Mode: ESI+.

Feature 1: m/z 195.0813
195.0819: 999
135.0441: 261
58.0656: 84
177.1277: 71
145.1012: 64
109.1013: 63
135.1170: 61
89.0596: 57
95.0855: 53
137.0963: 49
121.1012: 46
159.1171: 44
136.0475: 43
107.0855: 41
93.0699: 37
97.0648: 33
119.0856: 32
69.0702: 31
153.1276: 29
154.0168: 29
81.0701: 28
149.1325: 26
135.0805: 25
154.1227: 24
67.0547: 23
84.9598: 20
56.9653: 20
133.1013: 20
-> The ion is C9H16NaOS+. Another ion of the same compound would help confirm this. Observed at 143 s.

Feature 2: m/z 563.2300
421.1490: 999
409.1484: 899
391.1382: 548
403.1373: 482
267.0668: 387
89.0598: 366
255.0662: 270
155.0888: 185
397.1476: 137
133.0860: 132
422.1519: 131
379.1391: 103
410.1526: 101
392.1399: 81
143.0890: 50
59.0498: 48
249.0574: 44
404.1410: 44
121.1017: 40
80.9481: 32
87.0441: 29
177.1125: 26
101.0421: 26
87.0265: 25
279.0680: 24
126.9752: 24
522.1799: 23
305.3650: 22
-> By mass alone: 133.0860 C6H13O3+, 89.0598 C4H9O2+. Often a marker: 89.0598 (polyethylene glycol unit); isomers are possible. Observed at 143 s.

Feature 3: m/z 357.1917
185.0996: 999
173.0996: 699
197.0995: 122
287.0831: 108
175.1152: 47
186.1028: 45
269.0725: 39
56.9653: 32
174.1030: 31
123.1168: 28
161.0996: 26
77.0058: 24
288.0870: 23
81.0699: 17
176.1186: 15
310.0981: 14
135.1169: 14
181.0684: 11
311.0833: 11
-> Candidate ion formulas, none certain: C19H33O2S2+ 0.32. Observed at 143 s.

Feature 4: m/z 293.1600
161.0995: 999 [C8H17OS+]
133.0683: 568 [C6H13OS+]
204.0810: 183
147.0839: 170 [C7H15OS+]
274.1592: 156
173.0997: 133 [C9H17OS+]
287.0830: 112
275.1614: 87
81.0701: 82 [C6H9+]
56.9652: 80
276.1385: 77
69.0702: 76 [C5H9+]
215.1470: 74 [C12H23OS+]
84.0810: 68
202.1076: 68
175.1160: 61 [C9H19OS+]
123.1167: 58 [C9H15+]
102.0915: 55
193.1389: 52
77.0058: 50 [C2H5OS+]
201.1308: 50 [C11H21OS+]
95.0855: 50 [C7H11+]
83.0858: 49 [C6H11+]
265.0378: 49
205.0841: 48
183.0814: 48
269.0732: 41
162.1026: 35
-> Best ion formula, uncertain: C14H29O2S2+. Another ion of the same compound would help confirm this. Observed at 146 s.

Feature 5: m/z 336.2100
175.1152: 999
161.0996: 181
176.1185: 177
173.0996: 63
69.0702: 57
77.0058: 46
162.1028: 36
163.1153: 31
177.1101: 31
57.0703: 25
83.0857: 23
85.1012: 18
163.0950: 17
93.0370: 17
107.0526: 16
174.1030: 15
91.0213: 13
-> Candidate ion formulas, none certain: C18H30N3OS+ 0.70. The first would be C18H29N3OS as [M+H]+. Under C18H30N3OS+: assigned ions: 175.1152 C9H19OS+, 173.0996 C9H17OS+, 161.0996 C8H17OS+, 77.0058 C2H5OS+, 69.0702 C5H9+. Observed at 146 s.

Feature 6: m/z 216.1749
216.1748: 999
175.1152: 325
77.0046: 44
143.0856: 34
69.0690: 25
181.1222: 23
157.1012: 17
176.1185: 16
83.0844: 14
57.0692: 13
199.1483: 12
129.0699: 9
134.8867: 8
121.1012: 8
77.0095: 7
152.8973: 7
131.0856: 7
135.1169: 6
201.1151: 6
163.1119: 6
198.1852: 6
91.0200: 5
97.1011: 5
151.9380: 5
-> Best ion formula, uncertain: C15H22N+. Observed at 148 s.

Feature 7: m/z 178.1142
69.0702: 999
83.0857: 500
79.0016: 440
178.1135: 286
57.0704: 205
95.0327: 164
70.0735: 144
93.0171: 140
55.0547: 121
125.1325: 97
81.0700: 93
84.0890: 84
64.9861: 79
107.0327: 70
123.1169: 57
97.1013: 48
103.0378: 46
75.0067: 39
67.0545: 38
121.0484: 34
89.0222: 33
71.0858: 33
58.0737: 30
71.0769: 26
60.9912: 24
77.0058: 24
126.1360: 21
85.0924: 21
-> Unknown. Observed at 150 s.

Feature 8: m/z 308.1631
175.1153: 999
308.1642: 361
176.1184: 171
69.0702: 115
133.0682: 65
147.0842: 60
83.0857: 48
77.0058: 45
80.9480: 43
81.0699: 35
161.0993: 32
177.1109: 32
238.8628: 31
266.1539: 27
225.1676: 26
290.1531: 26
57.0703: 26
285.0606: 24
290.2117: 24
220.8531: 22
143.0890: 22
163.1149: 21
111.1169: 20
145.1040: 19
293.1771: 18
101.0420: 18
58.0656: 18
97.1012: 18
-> Candidate ion formulas, none certain: C12H26N3O4S+ 0.54. The first would be C12H25N3O4S as [M+H]+. Under C12H26N3O4S+: main product ions: 175.1153 C9H19OS+, 147.0842 C7H15OS+, 133.0682 C6H13OS+, 83.0857 C6H11+, 77.0058 C2H5OS+, 69.0702 C5H9+. Observed at 152 s.

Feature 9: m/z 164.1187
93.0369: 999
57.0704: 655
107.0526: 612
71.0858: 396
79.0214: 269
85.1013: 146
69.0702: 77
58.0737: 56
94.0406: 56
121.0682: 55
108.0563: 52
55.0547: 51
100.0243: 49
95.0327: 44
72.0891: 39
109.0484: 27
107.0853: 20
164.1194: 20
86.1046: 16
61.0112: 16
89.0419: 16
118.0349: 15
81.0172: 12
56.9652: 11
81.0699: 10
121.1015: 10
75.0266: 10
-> Likely formula C8H18OS ([M+H]+, ion C8H19OS+). The selected precursor is its M+1 isotope peak. Observed at 152 s.

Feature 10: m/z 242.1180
242.1177: 999 [C15H16NO2+ precursor]
214.1228: 389 [C14H16NO+]
182.0966: 48 [C13H12N+]
197.0996: 40
172.0760: 28 [C11H10NO+]
215.1262: 19
224.1435: 19
158.0606: 16 [C10H8NO+]
95.0856: 14
121.1011: 14
123.0804: 11
207.1382: 10
210.1278: 9
81.0701: 9
161.1324: 9
225.1296: 9
163.1116: 8
205.1219: 7
119.0855: 7
-> Likely formula C15H15NO2 ([M+H]+, ion C15H16NO2+). Observed at 152 s.

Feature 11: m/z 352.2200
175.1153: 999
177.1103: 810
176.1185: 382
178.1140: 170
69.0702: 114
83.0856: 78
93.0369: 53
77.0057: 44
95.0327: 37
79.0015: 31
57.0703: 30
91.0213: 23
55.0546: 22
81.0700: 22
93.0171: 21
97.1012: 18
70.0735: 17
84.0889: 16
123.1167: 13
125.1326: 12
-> Best ion formula, uncertain: C20H31O5+. The selected precursor is its M+1 isotope peak. Observed at 153 s.

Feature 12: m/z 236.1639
236.1647: 999 [C14H22NO2+ precursor]
218.1542: 307 [C14H20NO+]
221.1413: 187
194.1177: 163 [C11H16NO2+]
195.0839: 124
219.1382: 114 [C14H19O2+]
177.1273: 54 [C12H17O+]
84.9598: 51
175.1311: 50
180.1017: 47 [C10H14NO2+]
207.1250: 45 [C12H17NO2+•]
230.8811: 36
206.1169: 35 [C12H16NO2+]
177.0732: 23
212.0993: 19
188.1069: 19 [C12H14NO+]
69.0701: 18 [C5H9+]
176.1069: 18 [C11H14NO+]
219.1576: 18
174.0918: 17 [C11H12NO+]
83.0857: 16 [C6H11+]
145.1011: 16 [C11H13+]
177.0908: 16 [C11H13O2+]
201.1272: 15 [C14H17O+]
191.1066: 14 [C12H15O2+]
81.0699: 14 [C6H9+]
174.1281: 14 [C12H16N+]
119.0853: 13 [C9H11+]
-> Best ion formula, uncertain: C14H22NO2+. Observed at 155 s.

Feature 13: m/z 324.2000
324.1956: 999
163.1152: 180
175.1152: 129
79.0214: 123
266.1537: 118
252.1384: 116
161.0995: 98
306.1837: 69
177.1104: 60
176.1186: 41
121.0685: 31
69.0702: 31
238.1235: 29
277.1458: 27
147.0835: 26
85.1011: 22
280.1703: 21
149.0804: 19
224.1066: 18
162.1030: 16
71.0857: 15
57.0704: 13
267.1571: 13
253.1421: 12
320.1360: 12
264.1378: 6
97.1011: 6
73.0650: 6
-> By mass alone: 85.1011 C6H13+, 71.0857 C5H11+, 69.0702 C5H9+, 57.0704 C4H9+. Observed at 156 s.

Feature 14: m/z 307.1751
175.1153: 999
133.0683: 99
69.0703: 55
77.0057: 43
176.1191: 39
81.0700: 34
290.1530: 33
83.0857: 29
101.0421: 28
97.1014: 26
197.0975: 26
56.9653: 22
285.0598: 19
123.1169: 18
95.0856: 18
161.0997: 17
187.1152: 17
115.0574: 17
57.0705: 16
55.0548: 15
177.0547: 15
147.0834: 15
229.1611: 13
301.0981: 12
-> By mass alone: 69.0703 C5H9+. Candidate ion formulas, none certain: C15H31O2S2+ 0.17. Observed at 156 s.

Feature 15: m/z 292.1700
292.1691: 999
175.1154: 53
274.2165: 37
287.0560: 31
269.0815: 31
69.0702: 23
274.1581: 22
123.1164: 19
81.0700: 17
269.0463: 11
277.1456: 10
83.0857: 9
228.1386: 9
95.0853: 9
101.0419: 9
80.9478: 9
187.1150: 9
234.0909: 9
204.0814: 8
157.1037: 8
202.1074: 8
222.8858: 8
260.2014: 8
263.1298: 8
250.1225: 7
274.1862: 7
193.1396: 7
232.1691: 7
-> The ion is C20H22NO+. A better scan would help confirm this. Observed at 157 s.

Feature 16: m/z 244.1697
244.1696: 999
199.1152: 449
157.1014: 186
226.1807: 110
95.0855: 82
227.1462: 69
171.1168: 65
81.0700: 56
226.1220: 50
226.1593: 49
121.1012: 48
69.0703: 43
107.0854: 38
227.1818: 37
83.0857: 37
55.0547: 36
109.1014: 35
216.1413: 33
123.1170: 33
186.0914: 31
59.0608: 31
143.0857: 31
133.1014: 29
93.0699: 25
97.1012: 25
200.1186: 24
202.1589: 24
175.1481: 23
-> Best ion formula, uncertain: C16H22NO+. Observed at 159 s.

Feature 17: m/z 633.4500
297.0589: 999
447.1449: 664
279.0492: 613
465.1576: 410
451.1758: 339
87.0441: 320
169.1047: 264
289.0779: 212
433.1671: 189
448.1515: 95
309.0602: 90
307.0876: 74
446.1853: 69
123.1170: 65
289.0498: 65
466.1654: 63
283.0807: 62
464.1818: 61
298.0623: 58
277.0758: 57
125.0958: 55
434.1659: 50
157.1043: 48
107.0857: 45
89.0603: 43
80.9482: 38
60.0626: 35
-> By mass alone: 125.0958 C8H13O+, 123.1170 C9H15+, 87.0441 C4H7O2+. Observed at 160 s.

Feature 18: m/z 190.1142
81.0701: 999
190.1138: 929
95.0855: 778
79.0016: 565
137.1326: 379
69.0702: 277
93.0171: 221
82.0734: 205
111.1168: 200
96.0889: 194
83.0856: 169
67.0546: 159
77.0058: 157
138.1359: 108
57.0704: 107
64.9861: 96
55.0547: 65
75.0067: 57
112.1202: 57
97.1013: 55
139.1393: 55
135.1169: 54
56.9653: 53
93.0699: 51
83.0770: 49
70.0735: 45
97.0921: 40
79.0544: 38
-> By mass alone: 111.1168 C8H15+. Observed at 160 s.

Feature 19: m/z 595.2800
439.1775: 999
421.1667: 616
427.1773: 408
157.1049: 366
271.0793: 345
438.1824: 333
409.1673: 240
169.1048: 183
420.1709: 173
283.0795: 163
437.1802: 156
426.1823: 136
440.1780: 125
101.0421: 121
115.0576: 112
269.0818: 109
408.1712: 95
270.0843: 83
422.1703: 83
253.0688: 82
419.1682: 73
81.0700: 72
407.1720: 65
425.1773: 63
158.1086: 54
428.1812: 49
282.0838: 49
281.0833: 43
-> By mass alone: 81.0700 C6H9+. Candidate ion formulas, none certain: C28H43N4O8S+ 0.10. Observed at 161 s.

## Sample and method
Source given for the study: environmental samples
Mass spectrometer: Q Exactive
Preparation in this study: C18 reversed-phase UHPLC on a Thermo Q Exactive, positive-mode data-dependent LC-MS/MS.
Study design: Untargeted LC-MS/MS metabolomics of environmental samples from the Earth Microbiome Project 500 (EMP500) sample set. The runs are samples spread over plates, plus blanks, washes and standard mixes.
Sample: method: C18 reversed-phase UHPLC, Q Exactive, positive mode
Study: EMP 500 Metabolomics
MassIVE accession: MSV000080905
